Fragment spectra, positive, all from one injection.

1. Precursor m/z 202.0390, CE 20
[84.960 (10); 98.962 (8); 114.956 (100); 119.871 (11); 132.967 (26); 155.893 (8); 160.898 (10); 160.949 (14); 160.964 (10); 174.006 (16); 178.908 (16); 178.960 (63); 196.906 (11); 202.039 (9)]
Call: Reads as inorganic or metal-containing ion. (p = 0.80).

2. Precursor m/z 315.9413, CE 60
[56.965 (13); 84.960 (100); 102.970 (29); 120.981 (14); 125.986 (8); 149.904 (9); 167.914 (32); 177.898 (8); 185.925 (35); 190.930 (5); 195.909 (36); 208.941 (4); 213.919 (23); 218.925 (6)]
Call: Reads as inorganic or metal-containing ion. (p = 0.80).

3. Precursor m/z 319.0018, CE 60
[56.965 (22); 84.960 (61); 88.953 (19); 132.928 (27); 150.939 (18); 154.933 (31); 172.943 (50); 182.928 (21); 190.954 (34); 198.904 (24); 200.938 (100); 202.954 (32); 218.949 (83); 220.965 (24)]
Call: Reads as inorganic or metal-containing ion. (p = 0.80).

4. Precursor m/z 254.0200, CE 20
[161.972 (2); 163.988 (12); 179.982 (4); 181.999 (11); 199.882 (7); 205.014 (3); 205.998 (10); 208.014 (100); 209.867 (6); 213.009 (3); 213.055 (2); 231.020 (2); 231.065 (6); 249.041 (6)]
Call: Reads as inorganic or metal-containing ion. This scan alone may not settle the call. (p = 0.78).

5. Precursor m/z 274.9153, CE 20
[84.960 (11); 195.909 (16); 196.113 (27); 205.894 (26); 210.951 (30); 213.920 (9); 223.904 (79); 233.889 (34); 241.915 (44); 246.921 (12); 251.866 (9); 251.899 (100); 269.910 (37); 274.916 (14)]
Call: Reads as inorganic or metal-containing ion. (p = 0.80).

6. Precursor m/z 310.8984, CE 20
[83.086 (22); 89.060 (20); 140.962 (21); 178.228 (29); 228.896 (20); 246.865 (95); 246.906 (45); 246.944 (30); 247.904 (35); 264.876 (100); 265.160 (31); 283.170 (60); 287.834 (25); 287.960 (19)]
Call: Reads as inorganic or metal-containing ion. (p = 0.65).

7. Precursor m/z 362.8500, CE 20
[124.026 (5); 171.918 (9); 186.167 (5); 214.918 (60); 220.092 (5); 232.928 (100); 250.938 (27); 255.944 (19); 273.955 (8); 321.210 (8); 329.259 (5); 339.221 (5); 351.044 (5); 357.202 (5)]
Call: Reads as inorganic or metal-containing ion. (p = 0.80).

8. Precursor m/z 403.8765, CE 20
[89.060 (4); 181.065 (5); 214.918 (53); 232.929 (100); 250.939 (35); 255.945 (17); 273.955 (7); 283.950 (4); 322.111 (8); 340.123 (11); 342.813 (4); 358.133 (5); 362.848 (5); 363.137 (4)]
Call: Reads as inorganic or metal-containing ion. (p = 0.80).

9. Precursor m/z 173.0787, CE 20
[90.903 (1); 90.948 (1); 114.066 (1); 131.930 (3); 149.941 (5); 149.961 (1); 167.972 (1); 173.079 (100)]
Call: Ion formula probably C6H14NaO4+.

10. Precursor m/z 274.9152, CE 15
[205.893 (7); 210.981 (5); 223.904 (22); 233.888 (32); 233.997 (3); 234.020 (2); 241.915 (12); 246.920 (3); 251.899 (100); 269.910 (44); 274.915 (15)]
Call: Reads as inorganic or metal-containing ion. (p = 0.80).

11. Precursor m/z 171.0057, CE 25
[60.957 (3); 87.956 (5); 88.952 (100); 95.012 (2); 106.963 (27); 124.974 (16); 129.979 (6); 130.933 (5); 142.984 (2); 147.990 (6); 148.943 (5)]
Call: Reads as inorganic or metal-containing ion. (p = 0.80).

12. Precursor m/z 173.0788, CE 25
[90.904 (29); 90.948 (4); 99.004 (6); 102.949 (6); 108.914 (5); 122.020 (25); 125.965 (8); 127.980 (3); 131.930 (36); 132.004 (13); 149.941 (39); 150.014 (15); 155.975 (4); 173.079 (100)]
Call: Reads as inorganic or metal-containing ion. This scan alone may not settle the call. (p = 0.78).

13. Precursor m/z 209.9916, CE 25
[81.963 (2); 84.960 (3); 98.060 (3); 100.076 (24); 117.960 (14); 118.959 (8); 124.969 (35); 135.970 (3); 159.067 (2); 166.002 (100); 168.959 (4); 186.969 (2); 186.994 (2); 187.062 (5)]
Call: Losses from the precursor: CO2 to 166.002. No confident formula. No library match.

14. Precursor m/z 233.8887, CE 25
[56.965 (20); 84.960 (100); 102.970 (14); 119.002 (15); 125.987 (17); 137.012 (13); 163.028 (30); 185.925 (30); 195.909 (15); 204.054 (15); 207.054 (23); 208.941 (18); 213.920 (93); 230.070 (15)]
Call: Reads as inorganic or metal-containing ion. (p = 0.80).

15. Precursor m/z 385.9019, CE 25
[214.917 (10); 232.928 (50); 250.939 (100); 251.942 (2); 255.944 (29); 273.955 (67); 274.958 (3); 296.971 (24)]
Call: Reads as inorganic or metal-containing ion. (p = 0.80).

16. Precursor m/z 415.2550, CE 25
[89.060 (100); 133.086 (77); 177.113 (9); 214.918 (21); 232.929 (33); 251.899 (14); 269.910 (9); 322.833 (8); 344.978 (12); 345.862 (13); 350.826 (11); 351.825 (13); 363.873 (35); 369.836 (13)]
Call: [M+H]+ of C18H38O10, probably Nonaethylene glycol, OCCOCCOCCOCCOCCOCCOCCOCCOCCO. This scan alone may not settle the call. (p = 0.77).
Structure candidates for C18H38O10 [M+H]+, most likely first: Nonaethylene glycol, OCCOCCOCCOCCOCCOCCOCCOCCOCCO 77%; other 23%
Fragment ions: m/z 177.113 C8H17O4+; m/z 133.086 C6H13O3+; m/z 89.060 C4H9O2+

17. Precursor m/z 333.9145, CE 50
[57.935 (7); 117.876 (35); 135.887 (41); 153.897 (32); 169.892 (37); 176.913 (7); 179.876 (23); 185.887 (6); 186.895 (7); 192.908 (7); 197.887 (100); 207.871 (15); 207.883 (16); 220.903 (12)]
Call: Reads as inorganic or metal-containing ion. (p = 0.80).

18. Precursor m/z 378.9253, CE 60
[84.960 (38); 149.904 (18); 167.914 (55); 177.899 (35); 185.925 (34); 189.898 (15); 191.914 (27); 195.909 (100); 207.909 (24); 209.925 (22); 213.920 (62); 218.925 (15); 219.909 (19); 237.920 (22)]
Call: Reads as inorganic or metal-containing ion. (p = 0.65).

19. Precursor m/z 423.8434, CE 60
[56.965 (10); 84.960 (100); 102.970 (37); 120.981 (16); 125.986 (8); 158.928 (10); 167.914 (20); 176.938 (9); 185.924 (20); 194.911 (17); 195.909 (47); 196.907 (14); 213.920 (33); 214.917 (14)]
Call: Reads as inorganic or metal-containing ion. (p = 0.80).

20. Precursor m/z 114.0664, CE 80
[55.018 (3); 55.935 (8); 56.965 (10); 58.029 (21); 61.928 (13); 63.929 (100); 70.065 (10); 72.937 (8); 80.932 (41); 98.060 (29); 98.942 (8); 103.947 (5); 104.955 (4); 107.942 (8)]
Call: Ion formula C4H8N3O+; adduct and structure open. This scan alone may not settle the call. Some main peaks are unassigned, so the spectrum may be mixed.

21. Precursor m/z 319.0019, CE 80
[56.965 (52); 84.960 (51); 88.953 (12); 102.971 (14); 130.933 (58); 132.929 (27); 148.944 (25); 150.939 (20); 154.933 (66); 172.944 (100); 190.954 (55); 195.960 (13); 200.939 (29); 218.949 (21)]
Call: Reads as inorganic or metal-containing ion. (p = 0.80).

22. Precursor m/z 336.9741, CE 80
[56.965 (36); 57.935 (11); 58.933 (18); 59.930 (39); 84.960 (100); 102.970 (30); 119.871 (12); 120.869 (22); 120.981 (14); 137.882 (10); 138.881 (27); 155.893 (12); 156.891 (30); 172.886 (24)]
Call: Reads as inorganic or metal-containing ion. (p = 0.65).

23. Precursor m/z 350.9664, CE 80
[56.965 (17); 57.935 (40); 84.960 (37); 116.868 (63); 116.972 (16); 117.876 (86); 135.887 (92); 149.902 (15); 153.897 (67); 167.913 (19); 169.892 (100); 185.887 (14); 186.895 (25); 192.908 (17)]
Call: Reads as inorganic or metal-containing ion. (p = 0.65).

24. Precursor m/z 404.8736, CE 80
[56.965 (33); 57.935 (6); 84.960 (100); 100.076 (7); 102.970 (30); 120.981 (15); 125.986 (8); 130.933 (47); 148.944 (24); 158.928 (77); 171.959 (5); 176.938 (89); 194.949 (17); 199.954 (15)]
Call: Reads as inorganic or metal-containing ion. (p = 0.80).

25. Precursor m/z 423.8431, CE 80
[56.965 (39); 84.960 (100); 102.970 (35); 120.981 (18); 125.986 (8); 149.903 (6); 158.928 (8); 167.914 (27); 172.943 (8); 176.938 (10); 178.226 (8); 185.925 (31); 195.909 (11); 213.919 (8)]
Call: Reads as inorganic or metal-containing ion. (p = 0.80).

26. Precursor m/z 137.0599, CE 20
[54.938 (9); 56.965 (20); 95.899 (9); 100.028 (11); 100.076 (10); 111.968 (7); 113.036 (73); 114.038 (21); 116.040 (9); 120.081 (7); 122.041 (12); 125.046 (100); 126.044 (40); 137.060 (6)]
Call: Ion C8H9O2+, likely [M+H]+ of C8H8O2; structure open. Some main peaks are unassigned, so the spectrum may be mixed.

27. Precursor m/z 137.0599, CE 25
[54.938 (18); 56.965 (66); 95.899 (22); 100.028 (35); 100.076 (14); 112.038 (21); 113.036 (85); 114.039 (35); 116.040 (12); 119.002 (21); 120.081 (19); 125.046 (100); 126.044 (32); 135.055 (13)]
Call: No confident formula. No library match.

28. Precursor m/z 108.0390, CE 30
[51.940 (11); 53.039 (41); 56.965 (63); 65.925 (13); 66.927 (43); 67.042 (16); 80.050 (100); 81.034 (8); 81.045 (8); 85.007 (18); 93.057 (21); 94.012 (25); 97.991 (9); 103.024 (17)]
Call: No confident formula. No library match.

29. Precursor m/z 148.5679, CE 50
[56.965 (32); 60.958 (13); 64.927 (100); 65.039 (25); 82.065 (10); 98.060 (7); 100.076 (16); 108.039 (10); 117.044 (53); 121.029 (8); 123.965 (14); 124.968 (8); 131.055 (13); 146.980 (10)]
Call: No confident formula. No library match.

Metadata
Source given for the study: Homo sapiens
Dataset: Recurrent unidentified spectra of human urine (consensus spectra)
